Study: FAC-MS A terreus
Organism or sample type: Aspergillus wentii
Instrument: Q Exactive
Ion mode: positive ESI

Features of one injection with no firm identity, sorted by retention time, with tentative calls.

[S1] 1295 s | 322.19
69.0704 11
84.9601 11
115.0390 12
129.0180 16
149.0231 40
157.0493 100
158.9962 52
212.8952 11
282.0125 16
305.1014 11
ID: By mass alone: 115.0390 C5H7O3+. No confident formula. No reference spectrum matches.

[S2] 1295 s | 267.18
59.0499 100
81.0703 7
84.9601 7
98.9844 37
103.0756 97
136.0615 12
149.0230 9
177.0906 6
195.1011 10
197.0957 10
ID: By mass alone: 103.0756 C5H11O2+. No confident formula. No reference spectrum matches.

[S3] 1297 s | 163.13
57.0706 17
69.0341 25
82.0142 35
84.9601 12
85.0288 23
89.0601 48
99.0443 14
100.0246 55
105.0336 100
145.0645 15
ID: By mass alone: 89.0601 C4H9O2+. Often a marker: 89.0601 (polyethylene glycol unit); isomers are possible. No confident formula. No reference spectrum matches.

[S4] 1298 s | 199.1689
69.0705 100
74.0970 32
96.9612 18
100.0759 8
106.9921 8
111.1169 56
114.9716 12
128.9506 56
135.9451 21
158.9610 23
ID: By mass alone: 111.1169 C8H15+. No confident formula. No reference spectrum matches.

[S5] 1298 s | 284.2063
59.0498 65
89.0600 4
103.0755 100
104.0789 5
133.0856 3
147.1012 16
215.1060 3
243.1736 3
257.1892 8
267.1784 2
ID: No confident formula. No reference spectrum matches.

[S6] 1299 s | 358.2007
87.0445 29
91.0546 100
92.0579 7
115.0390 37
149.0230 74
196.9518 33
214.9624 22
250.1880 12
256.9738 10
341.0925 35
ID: By mass alone: 115.0390 C5H7O3+, 91.0546 C7H7+. Often a marker: 91.0546 (benzyl or tropylium); isomers are possible. No confident formula. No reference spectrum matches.

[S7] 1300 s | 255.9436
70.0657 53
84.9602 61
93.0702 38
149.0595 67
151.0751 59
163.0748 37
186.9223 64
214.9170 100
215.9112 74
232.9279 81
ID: No confident formula. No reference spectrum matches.

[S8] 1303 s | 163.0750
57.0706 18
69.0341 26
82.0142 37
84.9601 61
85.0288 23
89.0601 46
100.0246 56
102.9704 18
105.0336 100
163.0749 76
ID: By mass alone: 89.0601 C4H9O2+. Often a marker: 89.0601 (polyethylene glycol unit); isomers are possible. No confident formula. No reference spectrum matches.
